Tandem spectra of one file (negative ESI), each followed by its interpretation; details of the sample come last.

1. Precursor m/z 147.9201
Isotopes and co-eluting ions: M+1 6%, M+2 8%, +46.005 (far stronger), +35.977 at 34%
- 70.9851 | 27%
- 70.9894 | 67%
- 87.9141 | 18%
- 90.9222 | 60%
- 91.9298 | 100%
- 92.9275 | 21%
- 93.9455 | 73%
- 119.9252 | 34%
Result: Reads as inorganic or metal-containing ion. It comes off at 1385 s. Energy setting: 21.5.

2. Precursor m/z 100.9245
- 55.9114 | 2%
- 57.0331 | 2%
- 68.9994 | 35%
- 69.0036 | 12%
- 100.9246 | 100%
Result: Reads as inorganic or metal-containing ion. This scan alone may not settle the call. The spectrum may be mixed. It comes off at 1386 s. Energy setting: 21.5.

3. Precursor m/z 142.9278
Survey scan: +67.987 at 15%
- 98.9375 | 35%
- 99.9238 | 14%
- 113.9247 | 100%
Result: Reads as inorganic or metal-containing ion. It comes off at 1384 s. Energy setting: 21.5.

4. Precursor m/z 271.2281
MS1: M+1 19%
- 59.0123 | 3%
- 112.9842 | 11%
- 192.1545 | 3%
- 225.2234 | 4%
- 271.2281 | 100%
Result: Composition C16H31O3-; not identified further. It comes off at 1383 s. Energy setting: 21.5.

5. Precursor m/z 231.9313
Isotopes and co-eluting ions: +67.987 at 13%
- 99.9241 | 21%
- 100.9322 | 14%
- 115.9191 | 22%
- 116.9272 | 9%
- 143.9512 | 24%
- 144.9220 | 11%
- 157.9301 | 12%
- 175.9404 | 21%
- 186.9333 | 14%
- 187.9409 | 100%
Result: Reads as inorganic or metal-containing ion. It comes off at 1386 s. Energy setting: 21.5.

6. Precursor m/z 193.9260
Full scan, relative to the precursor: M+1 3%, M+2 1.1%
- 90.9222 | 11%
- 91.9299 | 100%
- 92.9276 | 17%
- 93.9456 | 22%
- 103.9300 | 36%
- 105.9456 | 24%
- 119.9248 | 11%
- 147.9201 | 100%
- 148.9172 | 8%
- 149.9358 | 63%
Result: Reads as inorganic or metal-containing ion. It comes off at 1386 s. Energy setting: 21.5.

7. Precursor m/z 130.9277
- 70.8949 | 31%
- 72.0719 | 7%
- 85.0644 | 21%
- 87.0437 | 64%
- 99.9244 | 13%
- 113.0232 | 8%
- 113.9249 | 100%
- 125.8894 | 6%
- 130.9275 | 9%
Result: Reads as inorganic or metal-containing ion. The spectrum may be mixed. It comes off at 1385 s. Energy setting: 21.5.

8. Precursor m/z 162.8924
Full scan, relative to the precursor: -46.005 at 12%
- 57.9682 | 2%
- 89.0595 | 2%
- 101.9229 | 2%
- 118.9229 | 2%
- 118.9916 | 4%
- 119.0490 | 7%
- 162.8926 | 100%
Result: Reads as inorganic or metal-containing ion. This scan alone may not settle the call. It comes off at 1385 s. Energy setting: 21.5.

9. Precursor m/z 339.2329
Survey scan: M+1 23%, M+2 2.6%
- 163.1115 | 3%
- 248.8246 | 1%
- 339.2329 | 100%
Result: Likely 2,2`-Methylenebis(6-tert-butyl-p-cresol), Cc1cc(Cc2cc(C)cc(C(C)(C)C)c2O)c(O)c(C(C)(C)C)c1 (C23H32O2, [M-H]-). It comes off at 1386 s. Energy setting: 21.5.

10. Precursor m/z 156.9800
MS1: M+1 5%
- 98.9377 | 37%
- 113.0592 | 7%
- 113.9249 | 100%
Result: Reads as inorganic or metal-containing ion. It comes off at 1384 s. Energy setting: 21.5.

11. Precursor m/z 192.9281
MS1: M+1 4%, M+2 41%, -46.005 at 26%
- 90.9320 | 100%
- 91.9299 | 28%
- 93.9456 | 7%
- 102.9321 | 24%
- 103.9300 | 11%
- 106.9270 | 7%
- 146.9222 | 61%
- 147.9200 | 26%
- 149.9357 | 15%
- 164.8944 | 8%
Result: Reads as inorganic or metal-containing ion. It comes off at 1387 s. Energy setting: 21.5.

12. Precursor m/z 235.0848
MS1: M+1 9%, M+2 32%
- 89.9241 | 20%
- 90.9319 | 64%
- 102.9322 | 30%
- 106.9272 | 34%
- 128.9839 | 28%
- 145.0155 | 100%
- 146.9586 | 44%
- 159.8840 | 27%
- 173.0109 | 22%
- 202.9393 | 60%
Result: Reads as inorganic or metal-containing ion. This scan alone may not settle the call. It comes off at 1386 s. Energy setting: 21.5.

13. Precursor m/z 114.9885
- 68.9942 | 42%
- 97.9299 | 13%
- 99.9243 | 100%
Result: Reads as inorganic or metal-containing ion. This scan alone may not settle the call. The spectrum may be mixed. It comes off at 1385 s. Energy setting: 21.5.

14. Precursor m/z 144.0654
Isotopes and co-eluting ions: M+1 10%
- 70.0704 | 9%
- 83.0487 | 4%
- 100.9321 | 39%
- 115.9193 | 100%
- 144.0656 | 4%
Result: Reads as inorganic or metal-containing ion. It comes off at 1386 s. Energy setting: 21.5.

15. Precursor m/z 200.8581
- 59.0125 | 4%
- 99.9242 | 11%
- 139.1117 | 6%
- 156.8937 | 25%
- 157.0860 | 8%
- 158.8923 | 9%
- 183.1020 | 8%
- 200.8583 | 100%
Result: Reads as inorganic or metal-containing ion. The spectrum may be mixed. It comes off at 1387 s. Energy setting: 21.5.

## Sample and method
Species: Solanum lycopersicum
Instrument: Thermo Q Exactive Plus Orbitrap
Treatment: hypoxia (48 h waterlogging)
Material: roots
Extract: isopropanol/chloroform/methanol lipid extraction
Method: C30 reversed phase, negative mode
Strain: Moneymaker
Sample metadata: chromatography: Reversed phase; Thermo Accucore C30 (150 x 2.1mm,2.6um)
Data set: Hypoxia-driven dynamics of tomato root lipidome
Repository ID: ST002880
